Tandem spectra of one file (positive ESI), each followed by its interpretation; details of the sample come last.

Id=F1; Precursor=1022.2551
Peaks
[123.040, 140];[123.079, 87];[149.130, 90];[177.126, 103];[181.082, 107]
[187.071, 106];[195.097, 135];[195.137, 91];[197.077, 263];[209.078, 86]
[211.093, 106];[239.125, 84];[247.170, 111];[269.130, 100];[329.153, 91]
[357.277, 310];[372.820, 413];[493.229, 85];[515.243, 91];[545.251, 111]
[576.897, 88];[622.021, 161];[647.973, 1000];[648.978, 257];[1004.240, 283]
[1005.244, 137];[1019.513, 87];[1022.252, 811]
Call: Losses from the precursor: H2O to 1004.240. No formula scored well. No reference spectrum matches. Retention time: 8.0 min.

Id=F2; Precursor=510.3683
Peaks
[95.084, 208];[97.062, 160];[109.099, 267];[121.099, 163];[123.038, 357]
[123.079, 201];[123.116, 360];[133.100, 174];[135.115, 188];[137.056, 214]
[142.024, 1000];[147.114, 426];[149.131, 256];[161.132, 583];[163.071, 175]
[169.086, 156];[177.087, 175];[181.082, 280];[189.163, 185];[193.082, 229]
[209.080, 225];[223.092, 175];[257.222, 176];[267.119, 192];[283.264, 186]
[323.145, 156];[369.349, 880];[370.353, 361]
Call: Losses from the precursor: C2H8NO4P to 369.349. Fragments: 369.349 C27H45+, 161.132 C12H17+, 149.131 C11H17+, 142.024 C2H9NO4P+, 123.116 C9H15+, 95.084 C7H11+. [M+H]+ of C29H52NO4P; probably CC(C)CCCC(C)C1CCC2C3CC=C4CC(OP(=O)(O)OCCN)CCC4(C)C3CCC12C or a near isomer. (p = 0.74). Retention time: 8.3 min.
Ranked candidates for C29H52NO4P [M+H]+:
- CC(C)CCCC(C)C1CCC2C3CC=C4CC(OP(=O)(O)OCCN)CCC4(C)C3CCC12C 26%
- CC(C)CCCC(C)C1CCC2C3CC=C4CC(NCCOP(=O)(O)O)CCC4(C)C3CCC12C (in silico) 5%
- not listed 69%

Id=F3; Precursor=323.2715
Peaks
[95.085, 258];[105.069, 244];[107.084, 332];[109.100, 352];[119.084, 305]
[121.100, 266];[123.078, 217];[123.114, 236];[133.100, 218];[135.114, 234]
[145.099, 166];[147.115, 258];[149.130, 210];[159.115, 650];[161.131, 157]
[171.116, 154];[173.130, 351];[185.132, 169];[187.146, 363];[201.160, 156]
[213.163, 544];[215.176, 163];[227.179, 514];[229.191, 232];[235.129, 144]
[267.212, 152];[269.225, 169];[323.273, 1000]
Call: Formula candidates: C24H35+ (score 0.71, explains 82%). Under C24H35+: main product ions: 227.179 C17H23+, 213.163 C16H21+, 187.146 C14H19+, 159.115 C12H15+. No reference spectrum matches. Retention time: 7.4 min.

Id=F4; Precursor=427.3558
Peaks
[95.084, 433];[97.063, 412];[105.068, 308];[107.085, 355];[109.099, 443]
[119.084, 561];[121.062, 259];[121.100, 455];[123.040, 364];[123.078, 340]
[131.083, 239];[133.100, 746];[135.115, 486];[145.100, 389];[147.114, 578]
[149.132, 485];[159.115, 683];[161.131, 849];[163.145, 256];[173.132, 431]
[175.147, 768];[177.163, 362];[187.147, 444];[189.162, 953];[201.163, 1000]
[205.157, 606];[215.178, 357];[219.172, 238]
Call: Assigned ions: 189.162 C14H21+, 161.131 C12H17+. Composition C29H47O2+; not identified further. Likely class: Prenol lipids. (p = 1.00). Retention time: 7.1 min.

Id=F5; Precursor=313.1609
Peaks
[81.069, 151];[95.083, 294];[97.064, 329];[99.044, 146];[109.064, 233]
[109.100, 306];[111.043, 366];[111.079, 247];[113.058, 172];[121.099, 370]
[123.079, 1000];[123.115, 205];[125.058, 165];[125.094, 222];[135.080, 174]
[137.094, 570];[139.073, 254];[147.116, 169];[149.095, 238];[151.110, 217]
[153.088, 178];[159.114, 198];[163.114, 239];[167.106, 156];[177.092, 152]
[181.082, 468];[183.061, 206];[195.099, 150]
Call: Tentative composition C14H26NaO6+. This ion alone may not settle the call. (p = 0.69). Retention time: 11.3 min.

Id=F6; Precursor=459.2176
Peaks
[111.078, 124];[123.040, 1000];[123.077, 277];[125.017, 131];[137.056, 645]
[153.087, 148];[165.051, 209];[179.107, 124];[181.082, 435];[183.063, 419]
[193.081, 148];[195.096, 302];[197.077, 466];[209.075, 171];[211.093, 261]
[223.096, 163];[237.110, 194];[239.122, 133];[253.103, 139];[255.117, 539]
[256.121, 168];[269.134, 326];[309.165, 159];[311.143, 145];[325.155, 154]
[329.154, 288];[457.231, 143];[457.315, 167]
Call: Formula candidates: C20H36NaO10+ (score 0.17, explains 89%). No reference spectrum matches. Retention time: 12.4 min.

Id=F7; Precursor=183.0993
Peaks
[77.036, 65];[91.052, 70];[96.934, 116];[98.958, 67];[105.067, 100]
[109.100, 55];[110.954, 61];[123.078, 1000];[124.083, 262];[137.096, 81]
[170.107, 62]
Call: Tentative composition C10H15O3+. This scan alone may not settle the call. (p = 0.77). Retention time: 10.0 min.

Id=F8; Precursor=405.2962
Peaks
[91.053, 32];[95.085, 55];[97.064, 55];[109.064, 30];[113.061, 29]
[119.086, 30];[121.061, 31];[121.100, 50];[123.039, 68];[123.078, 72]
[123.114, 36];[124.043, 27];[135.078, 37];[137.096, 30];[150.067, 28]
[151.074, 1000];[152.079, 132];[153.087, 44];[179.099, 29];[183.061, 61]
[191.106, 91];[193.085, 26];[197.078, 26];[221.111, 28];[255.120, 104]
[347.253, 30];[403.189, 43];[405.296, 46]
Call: [M+H]+ of C25H40O4; a weak lead is 11'-Carboxy-gamma-chromanol, Cc1c(O)cc2c(c1C)OC(C)(CCCC(C)CCCC(C)CCC(=O)O)CC2 or something close to it. This scan alone may not settle the call. (p = 0.65). Retention time: 8.0 min.
Ranked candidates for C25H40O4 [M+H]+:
- 11'-Carboxy-gamma-chromanol, Cc1c(O)cc2c(c1C)OC(C)(CCCC(C)CCCC(C)CCC(=O)O)CC2 65%
- not listed 35%

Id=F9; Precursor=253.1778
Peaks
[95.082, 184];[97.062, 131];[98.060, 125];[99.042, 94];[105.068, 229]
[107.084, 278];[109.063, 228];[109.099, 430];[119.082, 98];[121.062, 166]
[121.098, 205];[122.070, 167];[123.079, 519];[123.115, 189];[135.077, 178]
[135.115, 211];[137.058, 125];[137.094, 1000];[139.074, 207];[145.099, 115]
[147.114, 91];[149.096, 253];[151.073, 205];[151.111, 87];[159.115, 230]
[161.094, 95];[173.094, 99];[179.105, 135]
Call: Fragment formulas: 159.115 C12H15+, 137.094 C9H13O+, 109.099 C8H13+, 107.084 C8H11+. C15H25O3+; most likely C15H24O3 as [M+H]+. No structure assigned. (p = 0.89). Retention time: 11.1 min.

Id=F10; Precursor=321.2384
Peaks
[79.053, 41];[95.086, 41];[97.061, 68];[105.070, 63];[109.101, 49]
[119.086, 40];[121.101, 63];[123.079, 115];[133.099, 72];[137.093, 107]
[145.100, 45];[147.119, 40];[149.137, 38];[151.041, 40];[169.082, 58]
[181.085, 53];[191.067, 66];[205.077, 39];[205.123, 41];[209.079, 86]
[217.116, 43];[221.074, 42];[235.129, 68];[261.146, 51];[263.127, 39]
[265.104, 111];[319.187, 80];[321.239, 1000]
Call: Composition C18H34NaO3+; not identified further. This ion alone may not settle the call. Retention time: 7.8 min.

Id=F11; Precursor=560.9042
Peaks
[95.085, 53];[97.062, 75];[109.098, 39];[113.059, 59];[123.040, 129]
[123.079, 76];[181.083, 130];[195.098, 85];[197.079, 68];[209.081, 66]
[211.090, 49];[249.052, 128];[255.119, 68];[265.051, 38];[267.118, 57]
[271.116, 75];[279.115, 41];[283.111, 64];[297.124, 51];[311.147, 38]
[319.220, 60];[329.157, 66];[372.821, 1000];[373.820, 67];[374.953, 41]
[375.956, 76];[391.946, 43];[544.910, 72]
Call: Low-mass fragments fit 113.059 C6H9O2+, 95.085 C7H11+. No formula scored well. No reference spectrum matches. Retention time: 6.9 min.

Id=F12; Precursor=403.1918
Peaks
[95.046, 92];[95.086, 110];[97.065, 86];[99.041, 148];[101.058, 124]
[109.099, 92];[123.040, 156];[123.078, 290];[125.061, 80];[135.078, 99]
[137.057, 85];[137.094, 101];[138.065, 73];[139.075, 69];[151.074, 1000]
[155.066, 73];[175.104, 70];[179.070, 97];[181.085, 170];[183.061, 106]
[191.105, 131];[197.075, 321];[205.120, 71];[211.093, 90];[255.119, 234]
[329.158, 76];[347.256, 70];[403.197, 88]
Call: Low-mass fragments fit 97.065 C6H9O+. Formula candidates: C17H32NaO9+ (score 0.17, explains 88%). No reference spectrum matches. Retention time: 8.1 min.

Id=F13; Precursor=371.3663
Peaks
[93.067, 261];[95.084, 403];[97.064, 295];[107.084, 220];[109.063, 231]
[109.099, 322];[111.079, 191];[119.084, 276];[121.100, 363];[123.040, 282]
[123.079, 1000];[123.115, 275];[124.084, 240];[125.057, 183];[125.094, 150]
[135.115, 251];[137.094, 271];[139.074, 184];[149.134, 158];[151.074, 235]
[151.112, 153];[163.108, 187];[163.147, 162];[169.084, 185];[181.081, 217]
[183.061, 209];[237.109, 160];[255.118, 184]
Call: Composition C27H47+; not identified further. This scan alone may not settle the call. Some main peaks are unassigned, so the spectrum may be mixed. Retention time: 11.1 min.

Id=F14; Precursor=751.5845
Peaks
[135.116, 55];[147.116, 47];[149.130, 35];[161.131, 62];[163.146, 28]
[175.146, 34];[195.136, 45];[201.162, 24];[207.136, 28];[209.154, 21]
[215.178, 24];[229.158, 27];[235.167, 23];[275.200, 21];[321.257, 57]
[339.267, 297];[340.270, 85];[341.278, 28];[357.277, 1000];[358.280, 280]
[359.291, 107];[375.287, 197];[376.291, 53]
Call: Fragment formulas: 375.287 C24H39O3+, 359.291 C24H39O2+, 357.277 C24H37O2+, 339.267 C24H35O+, 321.257 C24H33+, 161.131 C12H17+. [M+H]+ of C48H78O6; a weak lead is CC(CCC(=O)O)C1CCC2C3CCC4CC(OC(=O)CCC(C)C5CCC6C7CCC8CC(O)CCC8(C)C7CC(O)C56C)CCC4(C)C3CCC12C or something close to it. Likely class: Steroids and steroid derivatives. (p = 0.51). Retention time: 7.5 min.
Ranked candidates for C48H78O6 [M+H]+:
- CC(CCC(=O)O)C1CCC2C3CCC4CC(OC(=O)CCC(C)C5CCC6C7CC(O)C8CC(O)CCC8(C)C7CCC56C)CCC4(C)C3CCC12C 12%
- CC(CCC(=O)OC1CCC2(C)C(CCC3C2CC(O)C2(C)C(C(C)CCC(=O)O)CCC32)C1)C1CCC2C3CCC4CC(O)CCC4(C)C3CCC12C 9%
- CC(CCC(=O)O)C1CCC2C3CCC4CC(OC(=O)CCC(C)C5CCC6C7CCC8CC(O)CCC8(C)C7CC(O)C56C)CCC4(C)C3CCC12C 8%
- CC(CCC(=O)OC1CCC2(C)C(C1)CC(O)C1C2CCC2(C)C(C(C)CCC(=O)O)CCC12)C1CCC2C3CCC4CC(O)CCC4(C)C3CCC12C (in silico) 6%
- CC(CCC(=O)O)C1CCC2C3CCC4CC(OC(=O)CCC(C)C5CCC6C7C(O)CC8CC(O)CCC8(C)C7CCC56C)CCC4(C)C3CCC12C 5%
- not listed 60%

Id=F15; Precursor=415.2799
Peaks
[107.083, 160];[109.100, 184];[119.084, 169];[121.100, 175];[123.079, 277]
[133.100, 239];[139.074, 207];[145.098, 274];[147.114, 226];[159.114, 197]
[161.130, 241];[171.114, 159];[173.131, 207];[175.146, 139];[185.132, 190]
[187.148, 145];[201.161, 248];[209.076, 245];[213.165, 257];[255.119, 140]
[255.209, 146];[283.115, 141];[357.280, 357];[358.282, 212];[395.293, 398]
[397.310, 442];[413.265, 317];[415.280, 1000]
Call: Fragment formulas: 201.161 C15H21+, 161.130 C12H17+, 133.100 C10H13+. Composition C24H40NaO4+; not identified further. Likely class: Steroids and steroid derivatives. (p = 1.00). Retention time: 6.6 min.

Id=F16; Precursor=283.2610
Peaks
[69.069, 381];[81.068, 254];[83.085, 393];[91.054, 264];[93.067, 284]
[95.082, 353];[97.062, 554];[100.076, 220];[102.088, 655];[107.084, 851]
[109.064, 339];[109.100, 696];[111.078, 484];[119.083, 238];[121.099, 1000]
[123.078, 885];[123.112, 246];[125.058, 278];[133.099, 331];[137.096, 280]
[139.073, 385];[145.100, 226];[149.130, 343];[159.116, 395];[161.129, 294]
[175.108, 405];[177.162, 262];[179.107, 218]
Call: Fragment formulas: 121.099 C9H13+, 109.100 C8H13+, 107.084 C8H11+. C18H35O2+; most likely C18H34O2 as [M+H]+. No structure assigned. Some main peaks are unassigned, so the spectrum may be mixed. Retention time: 9.0 min.

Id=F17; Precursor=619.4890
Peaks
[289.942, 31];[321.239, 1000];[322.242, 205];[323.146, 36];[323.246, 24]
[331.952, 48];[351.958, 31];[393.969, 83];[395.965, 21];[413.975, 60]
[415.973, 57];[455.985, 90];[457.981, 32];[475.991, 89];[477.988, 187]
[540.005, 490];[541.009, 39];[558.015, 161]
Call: Composition C36H68NaO6+; not identified further. Some main peaks are unassigned, so the spectrum may be mixed. Retention time: 7.8 min.

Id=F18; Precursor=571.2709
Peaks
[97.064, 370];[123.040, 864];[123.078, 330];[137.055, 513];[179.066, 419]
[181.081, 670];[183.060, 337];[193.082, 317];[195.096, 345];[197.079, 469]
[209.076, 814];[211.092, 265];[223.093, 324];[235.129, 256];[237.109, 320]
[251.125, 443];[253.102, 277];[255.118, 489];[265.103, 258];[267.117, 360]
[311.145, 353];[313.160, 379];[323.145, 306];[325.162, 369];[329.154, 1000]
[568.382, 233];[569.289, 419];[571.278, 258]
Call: Low-mass fragments fit 97.064 C6H9O+. No formula scored well. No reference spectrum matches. Retention time: 9.6 min.

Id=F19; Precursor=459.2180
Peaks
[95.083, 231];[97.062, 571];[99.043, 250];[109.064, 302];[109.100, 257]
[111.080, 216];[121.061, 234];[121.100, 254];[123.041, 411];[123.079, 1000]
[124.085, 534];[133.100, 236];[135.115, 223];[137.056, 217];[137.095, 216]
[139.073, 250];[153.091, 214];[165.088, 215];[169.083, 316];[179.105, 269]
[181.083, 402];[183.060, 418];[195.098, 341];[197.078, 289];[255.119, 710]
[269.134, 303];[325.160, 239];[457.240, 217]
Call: Losses from the precursor: C12H20O10 to 135.115. Tentative composition C20H36NaO10+. This ion alone may not settle the call. (p = 0.63). Retention time: 10.8 min.

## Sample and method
Study organism: Homo sapiens
Mass spectrometer: maXis
Study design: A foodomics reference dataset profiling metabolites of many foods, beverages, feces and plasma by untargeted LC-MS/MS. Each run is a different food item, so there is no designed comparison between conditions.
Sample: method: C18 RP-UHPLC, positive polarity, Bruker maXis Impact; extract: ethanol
Data set: CIAO C18-LC-MS/MS Positive Polarity
Accession: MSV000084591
